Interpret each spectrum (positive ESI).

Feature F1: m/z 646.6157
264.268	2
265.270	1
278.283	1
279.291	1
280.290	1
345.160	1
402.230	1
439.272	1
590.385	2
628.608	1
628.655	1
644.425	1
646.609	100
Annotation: Tentative composition C40H81NNaO3+. This ion alone may not settle the call. RT 521 s.

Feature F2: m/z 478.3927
88.073	6
88.112	100	C5H14N+
371.100	5
427.831	8
478.390	92	C29H52NO4+ precursor
Annotation: Tentative composition C29H52NO4+. A better scan would help confirm this. RT 544 s.

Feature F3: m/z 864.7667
311.237	2	C22H31O+
519.441	8	C33H59O4+
543.439	7
545.454	6
547.472	3	C35H63O4+
549.486	7	C35H65O4+
551.502	10	C35H67O4+
563.463	3	C35H63O5+
565.481	34	C35H65O5+
573.483	4
575.497	5
577.519	31	C37H69O4+
579.531	3	C37H71O4+
591.499	44	C37H67O5+
593.515	3	C37H69O5+
597.486	4
599.501	2
601.521	2
619.527	4	C39H71O5+
621.485	3
623.504	7
625.523	2
647.515	2
795.657	2
845.662	15
847.684	3
847.739	12	C53H99O7+ (NH3 lost)
864.762	100	C53H102NO7+ precursor
Annotation: Tentative composition C53H102NO7+. RT 576 s.

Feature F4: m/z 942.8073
285.221	6	C20H29O+
499.369	3
577.516	9	C37H69O4+
579.533	4	C37H71O4+
595.474	5
596.472	3
601.523	3
603.536	8	C39H71O4+
605.550	63	C39H73O4+
622.489	4
623.501	13
625.514	13
629.548	3
643.536	4
645.544	7	C41H73O5+
647.498	3
651.540	7
780.778	3
889.779	4	C56H105O7+ (C3H3N lost)
907.775	85	C59H103O6+ (H2O + NH3 lost)
924.807	4
925.718	3
925.788	3	C59H105O7+ (NH3 lost)
939.696	4
942.807	100	C59H108NO7+ precursor
Annotation: Tentative composition C59H108NO7+. RT 576 s.

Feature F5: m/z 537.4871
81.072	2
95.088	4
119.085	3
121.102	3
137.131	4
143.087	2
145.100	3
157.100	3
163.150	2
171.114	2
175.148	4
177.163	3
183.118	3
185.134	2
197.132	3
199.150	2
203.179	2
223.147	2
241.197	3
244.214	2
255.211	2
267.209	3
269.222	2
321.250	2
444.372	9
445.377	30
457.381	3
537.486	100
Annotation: Small ions: 157.100 C12H13+, 145.100 C11H13+, 121.102 C9H13+, 119.085 C9H11+. RT 592 s.

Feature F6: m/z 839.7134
184.071	2
264.268	1
521.455	2	C33H61O4+
523.463	1
541.421	2	C35H57O4+
543.445	3
545.458	1	C35H61O4+
547.472	2	C35H63O4+
559.562	2
561.485	3	C36H65O4+
563.505	3	C36H67O4+
595.470	2	C39H63O4+
597.486	6	C39H65O4+
599.498	3
601.518	2	C39H69O4+
617.546	2	C40H73O4+
623.505	2	C41H67O4+
762.508	2
774.545	3
780.607	2
821.703	5	C54H93O5+ (H2O lost)
823.681	34	C53H91O6+ (CH4 lost)
836.940	4
839.709	100	C54H95O6+ precursor
Annotation: Tentative composition C54H95O6+. RT 595 s.

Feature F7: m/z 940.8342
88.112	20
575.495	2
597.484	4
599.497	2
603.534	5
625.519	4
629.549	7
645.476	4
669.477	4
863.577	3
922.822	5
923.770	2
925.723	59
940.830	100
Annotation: Tentative composition C60H110NO6+. RT 604 s.

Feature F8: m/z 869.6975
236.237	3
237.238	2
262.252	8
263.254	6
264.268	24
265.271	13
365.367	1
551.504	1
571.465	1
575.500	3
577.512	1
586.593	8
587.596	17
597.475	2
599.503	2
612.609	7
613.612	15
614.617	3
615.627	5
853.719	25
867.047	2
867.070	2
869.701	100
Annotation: Tentative composition C53H98KO6+. This ion alone may not settle the call. RT 624 s.

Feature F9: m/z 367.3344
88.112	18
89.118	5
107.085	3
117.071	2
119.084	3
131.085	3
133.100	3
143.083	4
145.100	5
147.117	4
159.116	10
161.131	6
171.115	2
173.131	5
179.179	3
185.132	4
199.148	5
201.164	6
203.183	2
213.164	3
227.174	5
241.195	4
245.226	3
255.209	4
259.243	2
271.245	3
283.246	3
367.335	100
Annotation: Small ions: 159.116 C12H15+, 147.117 C11H15+, 145.100 C11H13+, 131.085 C10H11+, 119.084 C9H11+, 107.085 C8H11+, 88.112 C5H14N+. RT 633 s.

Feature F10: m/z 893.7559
239.237	1	C16H31O+
247.243	1
265.254	3	C18H33O+
339.288	1
551.501	1
575.504	3	C37H67O4+
577.518	24
579.534	3
603.535	20
605.545	2	C37H74NaO4+
611.548	1
623.504	1
893.757	100	C56H102NaO6+ precursor
Annotation: Tentative composition C56H102NaO6+. RT 634 s.

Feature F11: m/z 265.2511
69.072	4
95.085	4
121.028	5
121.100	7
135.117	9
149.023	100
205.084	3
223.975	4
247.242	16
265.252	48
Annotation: Composition C18H33O+; not identified further. Some main peaks are unassigned, so the spectrum may be mixed. RT 635 s.

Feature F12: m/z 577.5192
55.057	2
57.073	4
67.056	3
69.072	3
71.088	4
81.072	5
83.087	5
85.102	3
93.071	1
95.087	6
97.102	4
109.102	5	C8H13+
111.117	2	C8H15+
121.101	5	C9H13+
123.117	5	C9H15+
135.117	6	C10H15+
137.133	3	C10H17+
149.132	3	C11H17+
151.148	2	C11H19+
163.148	1	C12H19+
165.163	2	C12H21+
221.226	1	C16H29+
239.237	11	C16H31O+
247.242	5	C18H31+
265.253	13	C18H33O+
313.274	2	C19H37O3+
575.666	6
577.520	100	C37H69O4+ precursor
Annotation: Tentative composition C37H69O4+. RT 636 s.

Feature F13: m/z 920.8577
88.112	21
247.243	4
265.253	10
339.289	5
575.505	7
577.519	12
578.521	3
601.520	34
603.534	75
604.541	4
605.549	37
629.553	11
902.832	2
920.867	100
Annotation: Tentative composition C58H114NO6+. RT 637 s.

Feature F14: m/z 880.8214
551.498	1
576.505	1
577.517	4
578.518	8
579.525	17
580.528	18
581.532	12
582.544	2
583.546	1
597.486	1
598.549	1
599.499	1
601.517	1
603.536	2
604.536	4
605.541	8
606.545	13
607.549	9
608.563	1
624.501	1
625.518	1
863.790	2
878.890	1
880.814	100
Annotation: Tentative composition C55H108NO6+. The selected precursor is its M+2 isotope peak. RT 639 s.

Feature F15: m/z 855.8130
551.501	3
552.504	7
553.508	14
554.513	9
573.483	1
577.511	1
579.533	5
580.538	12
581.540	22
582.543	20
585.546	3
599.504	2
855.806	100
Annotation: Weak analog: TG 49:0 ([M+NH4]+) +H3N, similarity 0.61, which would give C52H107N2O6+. RT 649 s.

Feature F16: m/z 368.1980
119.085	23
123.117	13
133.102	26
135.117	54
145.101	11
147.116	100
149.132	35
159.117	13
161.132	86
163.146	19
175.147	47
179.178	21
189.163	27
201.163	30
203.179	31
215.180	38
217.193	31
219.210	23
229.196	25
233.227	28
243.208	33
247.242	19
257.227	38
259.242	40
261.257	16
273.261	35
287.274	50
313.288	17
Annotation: Small ions: 161.132 C12H17+, 159.117 C12H15+, 149.132 C11H17+, 147.116 C11H15+, 145.101 C11H13+, 135.117 C10H15+, 133.102 C10H13+, 123.117 C9H15+, 119.085 C9H11+. RT 656 s.

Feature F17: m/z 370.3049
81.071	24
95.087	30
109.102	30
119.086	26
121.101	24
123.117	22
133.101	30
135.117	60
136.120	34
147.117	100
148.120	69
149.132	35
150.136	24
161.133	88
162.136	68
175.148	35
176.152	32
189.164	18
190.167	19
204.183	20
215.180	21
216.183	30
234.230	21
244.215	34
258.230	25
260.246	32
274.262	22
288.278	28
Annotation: Small ions: 161.133 C12H17+, 149.132 C11H17+, 147.117 C11H15+, 135.117 C10H15+, 133.101 C10H13+, 123.117 C9H15+, 121.101 C9H13+, 119.086 C9H11+. RT 656 s.

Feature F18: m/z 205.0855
65.040	4
91.054	3
93.070	3
119.981	3
121.028	10	C7H5O2+ (C5H8O lost)
121.100	3
122.940	3
127.954	5
149.022	100	C8H5O3+ (C4H8 lost)
149.134	5
163.968	15
169.966	5
170.966	4
186.993	4
187.992	4
Annotation: Likely Monobutyl phthalate, CCCCOC(=O)c1ccccc1C(=O)O or a close isomer (C12H14O4, [M+H-H2O]+). Likely class: Benzene and substituted derivatives. RT 666 s.
Ranked candidates for C12H14O4 [M+H-H2O]+: Monobutyl phthalate, CCCCOC(=O)c1ccccc1C(=O)O 39%; other 61%

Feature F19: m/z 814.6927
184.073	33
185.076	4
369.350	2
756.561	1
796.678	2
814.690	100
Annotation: A weak lead: SM 42:2;O2, C47H93N2O6P, [M+H]+. The selected precursor is its M+1 isotope peak. RT 675 s.

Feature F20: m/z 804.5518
146.981	1	C2H5NaO4P+
184.073	1
313.271	1
413.267	4
414.269	4
599.506	1
621.483	14
743.453	1
744.462	6
744.625	2
745.477	14	C41H71NaO8P+ (C3H9N lost)
804.552	100	C44H80NNaO8P+ precursor
Annotation: Likely formula C44H80NO8P ([M+Na]+, ion C44H80NNaO8P+). Likely class: Glycerophospholipids. RT 735 s.

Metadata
Study design: Pregnant sheep were exposed to three doses of bisphenol A (BPA) during gestation, and plasma lipid profiles were compared with untreated controls. The aim is to test whether gestational BPA exposure alters circulating free fatty acids and causes dyslipidemia.
Run details: run type: pooled QC
Title: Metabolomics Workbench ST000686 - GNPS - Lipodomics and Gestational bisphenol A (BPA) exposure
